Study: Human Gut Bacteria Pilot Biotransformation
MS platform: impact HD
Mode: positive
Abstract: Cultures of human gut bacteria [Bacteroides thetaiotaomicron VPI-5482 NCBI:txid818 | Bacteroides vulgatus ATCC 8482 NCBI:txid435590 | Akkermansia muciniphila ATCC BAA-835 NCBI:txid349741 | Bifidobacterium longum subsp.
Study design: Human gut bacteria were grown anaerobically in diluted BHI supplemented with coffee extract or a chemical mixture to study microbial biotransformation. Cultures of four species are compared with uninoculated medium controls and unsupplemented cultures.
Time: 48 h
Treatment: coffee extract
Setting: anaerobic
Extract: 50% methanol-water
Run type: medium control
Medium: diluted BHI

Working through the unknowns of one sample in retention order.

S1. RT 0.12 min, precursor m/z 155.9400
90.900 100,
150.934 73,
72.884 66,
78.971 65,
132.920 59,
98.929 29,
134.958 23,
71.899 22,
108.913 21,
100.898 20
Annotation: Reads as inorganic or metal-containing ion. Estimated probability 0.80.

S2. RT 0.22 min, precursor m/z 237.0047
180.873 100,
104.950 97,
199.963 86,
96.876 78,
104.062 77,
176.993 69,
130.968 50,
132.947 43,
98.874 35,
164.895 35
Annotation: Reads as inorganic or metal-containing ion. Estimated probability 0.65.

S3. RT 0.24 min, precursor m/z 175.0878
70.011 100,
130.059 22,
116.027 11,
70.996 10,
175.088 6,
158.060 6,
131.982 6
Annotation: Reads as inorganic or metal-containing ion. A better scan would help confirm this. Estimated probability 0.63.

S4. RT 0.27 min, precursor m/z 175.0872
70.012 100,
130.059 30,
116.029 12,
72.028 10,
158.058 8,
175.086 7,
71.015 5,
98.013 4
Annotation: Reads as inorganic or metal-containing ion. A better scan would help confirm this. Estimated probability 0.78.

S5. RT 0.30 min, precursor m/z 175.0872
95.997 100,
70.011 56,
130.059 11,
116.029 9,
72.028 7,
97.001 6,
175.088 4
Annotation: Reads as inorganic or metal-containing ion. A better scan would help confirm this. Estimated probability 0.78.

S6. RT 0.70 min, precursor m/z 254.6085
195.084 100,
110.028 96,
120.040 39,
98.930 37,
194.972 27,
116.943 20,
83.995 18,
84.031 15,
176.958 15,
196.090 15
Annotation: Reads as inorganic or metal-containing ion. A better scan would help confirm this. Estimated probability 0.75.

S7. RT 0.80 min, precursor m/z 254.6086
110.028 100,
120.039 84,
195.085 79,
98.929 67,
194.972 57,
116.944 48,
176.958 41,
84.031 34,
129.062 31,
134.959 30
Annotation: Reads as inorganic or metal-containing ion. A better scan would help confirm this. Estimated probability 0.76.

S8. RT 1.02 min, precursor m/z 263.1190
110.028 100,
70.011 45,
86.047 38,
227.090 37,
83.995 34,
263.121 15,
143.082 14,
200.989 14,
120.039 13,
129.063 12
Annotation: Small ions: 143.082 C6H11N2O2+.

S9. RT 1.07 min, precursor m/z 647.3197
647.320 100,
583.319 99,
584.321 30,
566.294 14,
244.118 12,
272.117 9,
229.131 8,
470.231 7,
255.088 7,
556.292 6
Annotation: Ranked ion formulas (unconfirmed): C33H47N2O11+ (score 0.54, explains 88%). If right, neutral C33H46N2O11, [M+H]+. Under C33H47N2O11+: assigned ions: 566.294 C29H44NO10+, 556.292 C31H42NO8+, 470.231 C30H32NO4+, 244.118 C11H18NO5+.

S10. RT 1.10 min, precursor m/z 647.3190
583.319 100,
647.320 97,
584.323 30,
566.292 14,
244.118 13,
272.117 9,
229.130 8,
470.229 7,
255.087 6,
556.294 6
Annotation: Ranked ion formulas (unconfirmed): C33H47N2O11+ (score 0.54, explains 86%). If right, neutral C33H46N2O11, [M+H]+. Under C33H47N2O11+: main product ions: 566.292 C29H44NO10+, 556.294 C31H42NO8+, 255.087 C12H15O6+, 244.118 C11H18NO5+.

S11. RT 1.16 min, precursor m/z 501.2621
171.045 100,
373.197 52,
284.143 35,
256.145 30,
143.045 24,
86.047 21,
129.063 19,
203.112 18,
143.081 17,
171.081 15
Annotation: Small ions: 143.081 C6H11N2O2+, 143.045 C5H7N2O3+.

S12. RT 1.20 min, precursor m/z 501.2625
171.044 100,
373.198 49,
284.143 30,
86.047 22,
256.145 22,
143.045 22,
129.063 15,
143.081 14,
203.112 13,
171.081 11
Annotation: Small ions: 143.081 C6H11N2O2+, 143.045 C5H7N2O3+.

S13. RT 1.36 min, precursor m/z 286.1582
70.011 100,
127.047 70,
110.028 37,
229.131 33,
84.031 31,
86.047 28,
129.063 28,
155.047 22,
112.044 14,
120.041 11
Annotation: No confident match or formula.

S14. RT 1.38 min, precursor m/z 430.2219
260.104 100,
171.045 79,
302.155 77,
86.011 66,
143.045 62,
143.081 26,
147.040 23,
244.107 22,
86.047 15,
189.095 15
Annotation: Small ions: 143.081 C6H11N2O2+, 143.045 C5H7N2O3+.

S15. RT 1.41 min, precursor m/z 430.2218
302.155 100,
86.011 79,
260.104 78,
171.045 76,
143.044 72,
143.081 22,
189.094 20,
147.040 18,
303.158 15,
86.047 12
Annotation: Small ions: 143.081 C6H11N2O2+, 143.044 C5H7N2O3+.

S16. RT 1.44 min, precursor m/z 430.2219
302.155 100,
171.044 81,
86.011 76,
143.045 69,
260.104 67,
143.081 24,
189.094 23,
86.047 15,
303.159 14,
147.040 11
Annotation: Small ions: 143.081 C6H11N2O2+, 143.045 C5H7N2O3+.

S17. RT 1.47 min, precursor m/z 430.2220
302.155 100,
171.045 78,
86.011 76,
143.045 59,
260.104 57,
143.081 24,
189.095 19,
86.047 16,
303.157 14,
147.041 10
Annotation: Small ions: 143.081 C6H11N2O2+, 143.045 C5H7N2O3+.

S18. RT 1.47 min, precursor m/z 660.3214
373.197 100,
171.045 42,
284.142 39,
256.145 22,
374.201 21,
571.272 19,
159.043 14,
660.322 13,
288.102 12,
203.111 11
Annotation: Unassigned.

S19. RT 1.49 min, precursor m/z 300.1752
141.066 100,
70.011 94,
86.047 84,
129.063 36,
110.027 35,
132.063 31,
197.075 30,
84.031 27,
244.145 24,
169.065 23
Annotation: Unassigned.

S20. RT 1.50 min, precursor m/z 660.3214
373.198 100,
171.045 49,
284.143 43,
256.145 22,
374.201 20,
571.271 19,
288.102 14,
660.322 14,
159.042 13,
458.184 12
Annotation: No confident match or formula.

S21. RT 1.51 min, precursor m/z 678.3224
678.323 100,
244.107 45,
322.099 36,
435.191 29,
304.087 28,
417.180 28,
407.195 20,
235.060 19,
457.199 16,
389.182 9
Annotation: Ranked ion formulas (unconfirmed): C37H48N3O7S+ (score 0.21, explains 100%).

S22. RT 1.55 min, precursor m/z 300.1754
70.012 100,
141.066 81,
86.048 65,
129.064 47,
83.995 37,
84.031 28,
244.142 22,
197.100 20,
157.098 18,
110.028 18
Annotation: Small ions: 141.066 C6H9N2O2+.

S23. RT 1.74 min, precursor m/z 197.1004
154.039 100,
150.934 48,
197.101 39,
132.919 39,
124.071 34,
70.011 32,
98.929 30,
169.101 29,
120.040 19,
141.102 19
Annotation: No confident match or formula.

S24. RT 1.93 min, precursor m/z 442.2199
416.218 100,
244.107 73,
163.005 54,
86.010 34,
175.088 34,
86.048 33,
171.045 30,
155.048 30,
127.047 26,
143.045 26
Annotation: Small ions: 143.045 C5H7N2O3+.

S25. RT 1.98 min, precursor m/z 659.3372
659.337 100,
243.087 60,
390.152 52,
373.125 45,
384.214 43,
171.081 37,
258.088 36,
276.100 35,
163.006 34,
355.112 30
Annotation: Tentative composition C27H47N8O11+. This spectrum alone may not be enough to confirm it. Estimated probability 0.64.
Peak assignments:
  659.337 = precursor
  373.125 = C15H21N2O9+
  258.088 = C13H12N3O3+
  171.081 = C12H11O+

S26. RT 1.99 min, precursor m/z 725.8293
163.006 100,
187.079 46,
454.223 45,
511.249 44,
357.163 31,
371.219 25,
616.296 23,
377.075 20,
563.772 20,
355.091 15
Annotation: Neutral losses: C6H10O5 to 563.772.

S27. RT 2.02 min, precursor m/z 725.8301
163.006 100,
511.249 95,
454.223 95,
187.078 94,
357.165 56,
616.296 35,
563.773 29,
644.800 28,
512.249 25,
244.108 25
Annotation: Neutral losses: C6H10O5 to 563.773.

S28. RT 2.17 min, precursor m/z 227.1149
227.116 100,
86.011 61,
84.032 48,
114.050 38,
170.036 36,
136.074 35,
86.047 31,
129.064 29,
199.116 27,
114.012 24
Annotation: No annotation.

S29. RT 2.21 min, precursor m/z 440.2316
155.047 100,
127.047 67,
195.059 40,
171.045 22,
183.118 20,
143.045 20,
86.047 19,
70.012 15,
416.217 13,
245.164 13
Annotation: Small ions: 143.045 C5H7N2O3+.

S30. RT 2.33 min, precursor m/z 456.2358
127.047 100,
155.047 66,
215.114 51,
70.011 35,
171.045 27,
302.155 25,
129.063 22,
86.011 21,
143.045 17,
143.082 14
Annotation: Small ions: 143.045 C5H7N2O3+.

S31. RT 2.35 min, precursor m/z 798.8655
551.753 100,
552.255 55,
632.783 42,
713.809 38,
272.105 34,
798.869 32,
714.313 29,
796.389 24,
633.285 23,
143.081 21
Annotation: Small ions: 143.081 C6H11N2O2+.

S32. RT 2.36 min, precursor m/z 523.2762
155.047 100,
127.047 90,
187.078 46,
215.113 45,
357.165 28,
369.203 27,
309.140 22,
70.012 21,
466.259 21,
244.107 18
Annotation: No confident match or formula.

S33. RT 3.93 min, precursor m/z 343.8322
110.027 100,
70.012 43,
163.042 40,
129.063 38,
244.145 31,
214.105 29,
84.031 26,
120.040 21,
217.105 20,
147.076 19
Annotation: Not annotated.

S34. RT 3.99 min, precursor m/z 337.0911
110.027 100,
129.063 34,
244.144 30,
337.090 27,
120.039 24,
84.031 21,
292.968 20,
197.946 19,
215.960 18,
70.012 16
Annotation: Not annotated.
